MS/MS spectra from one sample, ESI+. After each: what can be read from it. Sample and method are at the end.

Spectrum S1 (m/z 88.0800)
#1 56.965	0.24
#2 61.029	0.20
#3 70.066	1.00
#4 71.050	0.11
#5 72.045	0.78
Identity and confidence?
No annotation. Retention time: 113 s.

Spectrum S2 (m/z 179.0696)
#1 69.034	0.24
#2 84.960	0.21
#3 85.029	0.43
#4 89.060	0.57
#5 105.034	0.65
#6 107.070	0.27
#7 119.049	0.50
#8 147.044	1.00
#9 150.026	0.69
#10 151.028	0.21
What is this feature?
C10H11O3+; most likely C10H10O3 as [M+H]+. No structure assigned. Confidence 0.79. Retention time: 125 s.
Peaks: 69.034 C4H5O+; 85.029 C4H5O2+ (C6H6O lost); 105.034 C7H5O+ (C3H6O2 lost); 119.049 C8H7O+ (C2H4O2 lost); 147.044 C9H7O2+ (CH4O lost)

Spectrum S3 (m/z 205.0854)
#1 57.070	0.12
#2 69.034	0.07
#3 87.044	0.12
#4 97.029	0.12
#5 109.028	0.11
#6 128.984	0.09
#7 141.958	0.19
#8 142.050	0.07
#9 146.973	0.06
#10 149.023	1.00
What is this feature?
Best ion formula, uncertain: C12H13O3+. Confidence 0.86. Retention time: 113 s.
Candidates for C12H14O4 [M+H-H2O]+, with the chance of each: Diethyl phthalate, CCOC(=O)c1ccccc1C(=O)OCC 0.21; Monobutyl phthalate, CCCCOC(=O)c1ccccc1C(=O)O 0.08; not listed 0.71
Peaks: 57.070 C4H9+; 69.034 C4H5O+; 87.044 C4H7O2+; 97.029 C5H5O2+; 109.028 C6H5O2+ (C6H8O lost); 149.023 C8H5O3+ (C4H8 lost)

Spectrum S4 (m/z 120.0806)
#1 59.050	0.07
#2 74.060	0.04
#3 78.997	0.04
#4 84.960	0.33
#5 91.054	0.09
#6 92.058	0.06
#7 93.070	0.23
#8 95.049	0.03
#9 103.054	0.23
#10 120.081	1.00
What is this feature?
The ion is C8H10N+. May be an in-source fragment. Confidence 0.93. Retention time: 121 s.
Peaks: 91.054 C7H7+ (CH3N lost); 93.070 C7H9+ (HCN lost); 103.054 C8H7+ (NH3 lost); 120.081 precursor

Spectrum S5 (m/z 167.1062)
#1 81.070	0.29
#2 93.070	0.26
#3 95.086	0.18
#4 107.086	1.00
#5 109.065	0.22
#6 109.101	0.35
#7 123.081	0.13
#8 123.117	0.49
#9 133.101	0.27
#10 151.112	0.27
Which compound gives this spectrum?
C10H15O2+; most likely C10H14O2 as [M+H]+. No structure assigned. Confidence 0.76. Retention time: 113 s.
Candidates for C10H14O2 [M+H]+, with the chance of each: Nepetalactone, CC1=COC(=O)C2C(C)CCC12 0.07; Wine lactone, CC1=CC2OC(=O)C(C)C2CC1 0.04; not listed 0.89
Peaks: 81.070 C6H9+ (C4H6O2 lost); 93.070 C7H9+ (C3H6O2 lost); 95.086 C7H11+ (C3H4O2 lost); 107.086 C8H11+ (C2H4O2 lost); 109.065 C7H9O+ (C3H6O lost); 109.101 C8H13+ (C2H2O2 lost); 123.081 C8H11O+ (C2H4O lost); 123.117 C9H15+ (CO2 lost)

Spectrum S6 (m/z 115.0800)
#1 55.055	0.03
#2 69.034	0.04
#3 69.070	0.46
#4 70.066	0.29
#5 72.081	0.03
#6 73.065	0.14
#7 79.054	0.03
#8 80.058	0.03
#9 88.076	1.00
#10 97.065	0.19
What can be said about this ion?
Not annotated. Retention time: 116 s.

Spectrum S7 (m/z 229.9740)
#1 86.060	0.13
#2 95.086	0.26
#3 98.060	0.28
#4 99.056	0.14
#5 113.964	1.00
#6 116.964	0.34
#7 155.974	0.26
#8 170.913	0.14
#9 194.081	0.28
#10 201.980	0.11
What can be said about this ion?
Reads as inorganic or metal-containing ion. A better scan would help confirm this. Confidence 0.78. Retention time: 118 s.

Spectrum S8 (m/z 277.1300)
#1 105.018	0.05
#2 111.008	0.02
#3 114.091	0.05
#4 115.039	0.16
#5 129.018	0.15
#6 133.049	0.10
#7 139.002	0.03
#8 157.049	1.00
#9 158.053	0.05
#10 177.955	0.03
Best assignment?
Low-mass fragments fit 115.039 C5H7O3+, 114.091 C6H12NO+, 105.018 C3H5O4+. Retention time: 114 s.

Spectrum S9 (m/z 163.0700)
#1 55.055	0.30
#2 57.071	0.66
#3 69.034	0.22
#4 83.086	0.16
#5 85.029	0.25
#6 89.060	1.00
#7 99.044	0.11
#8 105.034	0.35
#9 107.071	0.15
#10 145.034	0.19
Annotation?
Low-mass fragments fit 107.071 C4H11O3+, 89.060 C4H9O2+, 85.029 C4H5O2+. Retention time: 114 s.

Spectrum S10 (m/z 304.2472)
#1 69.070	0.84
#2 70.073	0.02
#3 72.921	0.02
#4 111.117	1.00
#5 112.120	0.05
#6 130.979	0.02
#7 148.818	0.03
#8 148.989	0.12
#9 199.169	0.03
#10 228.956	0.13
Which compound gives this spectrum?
Likely 2,2,4-Trimethyl-1,3-pentadienol diisobutyrate, CC(C)C(=O)OCC(C)(C)C(OC(=O)C(C)C)C(C)C (C16H30O4, [M+NH4]+). Likely class: Carboxylic acids and derivatives. Confidence 0.74. Retention time: 119 s.
Candidates for C16H30O4 [M+NH4]+, with the chance of each: 2,2,4-Trimethyl-1,3-pentadienol diisobutyrate, CC(C)C(=O)OCC(C)(C)C(OC(=O)C(C)C)C(C)C 0.74; not listed 0.26
Peaks: 69.070 C5H9+; 111.117 C8H15+

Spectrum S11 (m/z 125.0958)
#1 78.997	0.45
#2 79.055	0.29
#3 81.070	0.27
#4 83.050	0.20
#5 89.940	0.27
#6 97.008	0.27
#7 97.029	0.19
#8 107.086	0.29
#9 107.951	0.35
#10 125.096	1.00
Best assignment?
The ion is C8H13O+. A better scan would help confirm this. Retention time: 119 s.

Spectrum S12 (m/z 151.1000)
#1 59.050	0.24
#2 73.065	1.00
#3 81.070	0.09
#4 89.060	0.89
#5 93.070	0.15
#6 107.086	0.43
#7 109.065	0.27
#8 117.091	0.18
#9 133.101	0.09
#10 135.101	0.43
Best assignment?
Low-mass fragments fit 109.065 C7H9O+, 107.086 C8H11+, 93.070 C7H9+, 81.070 C6H9+. Retention time: 109 s.

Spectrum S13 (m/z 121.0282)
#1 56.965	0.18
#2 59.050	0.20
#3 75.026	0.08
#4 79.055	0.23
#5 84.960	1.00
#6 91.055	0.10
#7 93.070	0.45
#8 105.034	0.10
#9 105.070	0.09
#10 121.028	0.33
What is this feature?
Best ion formula, uncertain: C7H5O2+. A better scan would help confirm this. Some main peaks are unassigned, so the spectrum may be mixed. Retention time: 116 s.

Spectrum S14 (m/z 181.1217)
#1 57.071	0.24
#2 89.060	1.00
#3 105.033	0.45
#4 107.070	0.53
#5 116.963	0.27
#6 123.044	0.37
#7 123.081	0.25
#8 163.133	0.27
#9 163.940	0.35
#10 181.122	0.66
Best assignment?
C11H17O2+; most likely C11H16O2 as [M+H]+. No structure assigned. Retention time: 123 s.

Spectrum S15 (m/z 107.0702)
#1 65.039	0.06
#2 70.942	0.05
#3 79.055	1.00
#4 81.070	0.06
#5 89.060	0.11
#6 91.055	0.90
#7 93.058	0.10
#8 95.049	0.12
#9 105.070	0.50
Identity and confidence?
The ion is C4H11O3+. A better scan would help confirm this. Some main peaks are unassigned, so the spectrum may be mixed. Retention time: 123 s.

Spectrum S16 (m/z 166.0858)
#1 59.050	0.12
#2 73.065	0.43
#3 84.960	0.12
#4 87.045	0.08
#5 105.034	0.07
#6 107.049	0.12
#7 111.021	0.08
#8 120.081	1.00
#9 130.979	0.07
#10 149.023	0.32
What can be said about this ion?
Likely Phenylalanine, NC(Cc1ccccc1)C(=O)O (C9H11NO2, [M+H]+). Confidence 0.85. Retention time: 118 s.
Candidates for C9H11NO2 [M+H]+, with the chance of each: Phenylalanine, NC(Cc1ccccc1)C(=O)O 0.85; not listed 0.15
Peaks: 59.050 C3H7O+; 73.065 C4H9O+ (C5H3NO lost); 87.045 C4H7O2+ (C5H5N lost); 105.034 C7H5O+ (C2H7NO lost); 107.049 C7H7O+ (C2H5NO lost); 120.081 C8H10N+ phenylalanine immonium

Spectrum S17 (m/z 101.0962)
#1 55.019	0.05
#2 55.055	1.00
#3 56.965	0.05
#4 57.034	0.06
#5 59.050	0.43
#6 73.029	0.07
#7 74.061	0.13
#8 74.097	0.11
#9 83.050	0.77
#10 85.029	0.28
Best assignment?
C6H13O+; most likely C6H12O as [M+H]+. No structure assigned. A better scan would help confirm this. Confidence 0.92. Retention time: 118 s.
Candidates for C6H12O [M+H]+, with the chance of each: 3-Hexen-1-ol, CCC=CCCO 0.24; 1-hexen-3-ol, C=CC(O)CCC 0.06; Methyl isobutyl ketone, CC(=O)CC(C)C 0.06; 3-Methyl-1-penten-3-ol, C=CC(C)(O)CC 0.05; not listed 0.59
Peaks: 55.055 C4H7+ (C2H6O lost); 57.034 C3H5O+ (C3H8 lost); 59.050 C3H7O+ (C3H6 lost)

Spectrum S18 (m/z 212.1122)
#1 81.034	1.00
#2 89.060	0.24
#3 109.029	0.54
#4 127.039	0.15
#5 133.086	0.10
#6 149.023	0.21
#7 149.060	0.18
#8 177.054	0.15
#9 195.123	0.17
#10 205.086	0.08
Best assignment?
Likely Quebrachitol, COC1C(O)C(O)C(O)C(O)C1O or a close isomer (C7H14O6, [M+NH4]+). Confidence 0.73. Retention time: 116 s.
Candidates for C7H14O6 [M+NH4]+, with the chance of each: Quebrachitol, COC1C(O)C(O)C(O)C(O)C1O 0.40; not listed 0.60
Peaks: 81.034 C5H5O+; 89.060 C4H9O2+; 109.029 C6H5O2+; 127.039 C6H7O3+ (CH11NO3 lost); 133.086 C6H13O3+ (CH5NO3 lost)

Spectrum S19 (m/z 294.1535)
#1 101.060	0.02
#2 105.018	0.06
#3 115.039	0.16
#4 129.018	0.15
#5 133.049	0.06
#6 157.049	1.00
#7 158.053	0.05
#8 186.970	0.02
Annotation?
Likely Triethyl citrate, CCOC(=O)CC(O)(CC(=O)OCC)C(=O)OCC (C12H20O7, [M+NH4]+). Likely class: Carboxylic acids and derivatives. Confidence 0.87. Retention time: 108 s.
Candidates for C12H20O7 [M+NH4]+, with the chance of each: Triethyl citrate, CCOC(=O)CC(O)(CC(=O)OCC)C(=O)OCC 0.87; not listed 0.13
Peaks: 105.018 C3H5O4+; 115.039 C5H7O3+; 129.018 C5H5O4+; 133.049 C5H9O4+; 157.049 C7H9O4+

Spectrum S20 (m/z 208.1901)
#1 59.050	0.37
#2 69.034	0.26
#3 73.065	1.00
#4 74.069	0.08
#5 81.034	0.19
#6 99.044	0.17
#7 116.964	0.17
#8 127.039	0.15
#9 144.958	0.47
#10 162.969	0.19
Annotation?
C10H26NO3+; most likely C10H22O3 as [M+NH4]+. No structure assigned. Confidence 0.76. Retention time: 117 s.
Peaks: 59.050 C3H7O+; 69.034 C4H5O+; 73.065 C4H9O+

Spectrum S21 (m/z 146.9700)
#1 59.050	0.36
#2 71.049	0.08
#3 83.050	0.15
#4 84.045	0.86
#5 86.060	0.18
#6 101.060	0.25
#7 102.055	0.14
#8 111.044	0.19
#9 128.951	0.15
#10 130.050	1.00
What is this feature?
Unassigned. Retention time: 114 s.

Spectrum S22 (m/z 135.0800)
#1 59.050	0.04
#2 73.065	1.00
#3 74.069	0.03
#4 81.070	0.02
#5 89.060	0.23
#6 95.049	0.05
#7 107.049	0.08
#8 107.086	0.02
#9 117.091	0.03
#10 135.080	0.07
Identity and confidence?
The ion is C9H11O+. Retention time: 125 s.

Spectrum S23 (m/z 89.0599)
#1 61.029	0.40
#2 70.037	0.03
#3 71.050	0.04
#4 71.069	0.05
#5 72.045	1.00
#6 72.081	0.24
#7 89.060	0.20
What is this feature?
The ion is C4H9O2+. A better scan would help confirm this. Some main peaks are unassigned, so the spectrum may be mixed. Retention time: 115 s.

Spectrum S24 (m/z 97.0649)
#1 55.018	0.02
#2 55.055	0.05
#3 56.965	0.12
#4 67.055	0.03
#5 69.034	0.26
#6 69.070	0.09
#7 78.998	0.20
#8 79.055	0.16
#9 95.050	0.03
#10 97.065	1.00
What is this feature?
C6H9O+; most likely C6H8O as [M+H]+. No structure assigned. Confidence 0.87. Retention time: 119 s.
Candidates for C6H8O [M+H]+, with the chance of each: 2-cyclohexen-1-one, O=C1C=CCCC1 0.10; 3-methyl-2-cyclopenten-1-one, CC1=CC(=O)CC1 0.05; not listed 0.85
Peaks: 55.018 C3H3O+ (C3H6 lost); 55.055 C4H7+ (C2H2O lost); 67.055 C5H7+ (CH2O lost); 69.034 C4H5O+ (C2H4 lost); 69.070 C5H9+ (CO lost); 79.055 C6H7+ (H2O lost); 97.065 precursor

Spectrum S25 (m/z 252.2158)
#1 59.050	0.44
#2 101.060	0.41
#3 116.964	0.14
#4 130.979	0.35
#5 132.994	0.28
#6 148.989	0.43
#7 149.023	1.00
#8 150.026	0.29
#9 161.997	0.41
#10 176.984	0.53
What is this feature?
Best ion formula, uncertain: C12H30NO4+. The call may need more than this one scan. Some main peaks are unassigned, so the spectrum may be mixed. Retention time: 122 s.

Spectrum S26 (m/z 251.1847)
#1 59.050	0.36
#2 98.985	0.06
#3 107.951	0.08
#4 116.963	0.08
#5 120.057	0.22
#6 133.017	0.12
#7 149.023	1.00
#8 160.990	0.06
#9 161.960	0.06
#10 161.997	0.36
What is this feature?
Best ion formula, uncertain: C12H27O5+. The call may need more than this one scan. Some main peaks are unassigned, so the spectrum may be mixed. Retention time: 118 s.

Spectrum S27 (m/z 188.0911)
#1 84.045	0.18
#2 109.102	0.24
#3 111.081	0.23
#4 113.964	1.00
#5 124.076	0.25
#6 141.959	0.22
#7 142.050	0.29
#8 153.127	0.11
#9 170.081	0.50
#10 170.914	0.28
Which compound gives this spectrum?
Best ion formula, uncertain: C8H14NO4+. Retention time: 124 s.

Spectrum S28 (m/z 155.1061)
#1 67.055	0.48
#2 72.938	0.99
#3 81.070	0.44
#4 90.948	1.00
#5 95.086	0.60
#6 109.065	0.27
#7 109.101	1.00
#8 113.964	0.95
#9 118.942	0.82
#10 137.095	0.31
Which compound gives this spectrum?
C9H15O2+; most likely C9H14O2 as [M+H]+. No structure assigned. Retention time: 122 s.

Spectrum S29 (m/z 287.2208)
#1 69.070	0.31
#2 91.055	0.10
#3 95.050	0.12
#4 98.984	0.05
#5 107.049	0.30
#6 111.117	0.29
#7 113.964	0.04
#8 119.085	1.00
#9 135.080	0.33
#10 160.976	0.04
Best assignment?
Likely 2,2,4-Trimethyl-1,3-pentadienol diisobutyrate, CC(C)C(=O)OCC(C)(C)C(OC(=O)C(C)C)C(C)C (C16H30O4, [M+H]+). Confidence 0.80. Retention time: 122 s.
Candidates for C16H30O4 [M+H]+, with the chance of each: 2,2,4-Trimethyl-1,3-pentadienol diisobutyrate, CC(C)C(=O)OCC(C)(C)C(OC(=O)C(C)C)C(C)C 0.80; not listed 0.20
Peaks: 69.070 C5H9+; 91.055 C7H7+; 95.050 C6H7O+; 107.049 C7H7O+; 111.117 C8H15+; 119.085 C9H11+; 135.080 C9H11O+

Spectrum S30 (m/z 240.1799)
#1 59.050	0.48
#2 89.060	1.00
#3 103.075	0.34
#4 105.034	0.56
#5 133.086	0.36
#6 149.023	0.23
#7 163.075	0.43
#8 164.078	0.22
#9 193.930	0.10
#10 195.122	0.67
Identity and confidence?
Best ion formula, uncertain: C10H26NO5+. Confidence 0.68. Retention time: 126 s.
Candidates for C10H22O5 [M+NH4]+, with the chance of each: 3,6,9,12-Tetraoxatetradecan-1-ol, CCOCCOCCOCCOCCO 0.26; Tetraglyme, COCCOCCOCCOCCOC 0.05; not listed 0.69
Peaks: 59.050 C3H7O+; 89.060 C4H9O2+; 103.075 C5H11O2+; 195.122 C8H19O5+ (C2H7N lost)

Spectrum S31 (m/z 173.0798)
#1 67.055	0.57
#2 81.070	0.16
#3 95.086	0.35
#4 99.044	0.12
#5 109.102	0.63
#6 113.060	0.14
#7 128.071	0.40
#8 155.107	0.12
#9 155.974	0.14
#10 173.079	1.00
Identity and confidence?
Losses from the precursor: C2H4O2 to 113.060. Low-mass fragments fit 128.071 C6H10NO2+, 113.060 C6H9O2+, 99.044 C5H7O2+, 95.086 C7H11+, 81.070 C6H9+, 67.055 C5H7+. Retention time: 114 s.

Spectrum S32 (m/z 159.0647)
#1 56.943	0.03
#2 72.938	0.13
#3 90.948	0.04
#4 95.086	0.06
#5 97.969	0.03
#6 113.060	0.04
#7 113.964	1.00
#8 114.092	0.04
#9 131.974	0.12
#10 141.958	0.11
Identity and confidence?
Best ion formula, uncertain: C7H11O4+. May be an in-source fragment. Some main peaks are unassigned, so the spectrum may be mixed. Retention time: 122 s.

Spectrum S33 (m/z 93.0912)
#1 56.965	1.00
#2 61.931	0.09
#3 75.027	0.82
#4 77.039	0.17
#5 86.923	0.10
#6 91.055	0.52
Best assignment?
Not annotated. Retention time: 110 s.

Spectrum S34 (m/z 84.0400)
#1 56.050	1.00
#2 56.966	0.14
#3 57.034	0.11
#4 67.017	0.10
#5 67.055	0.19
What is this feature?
No annotation. Retention time: 116 s.

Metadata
Listed for the study as a whole: Bacteria, Fungi
MS platform: Q Exactive Plus
Setting: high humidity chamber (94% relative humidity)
Material: building material coupon swab
Data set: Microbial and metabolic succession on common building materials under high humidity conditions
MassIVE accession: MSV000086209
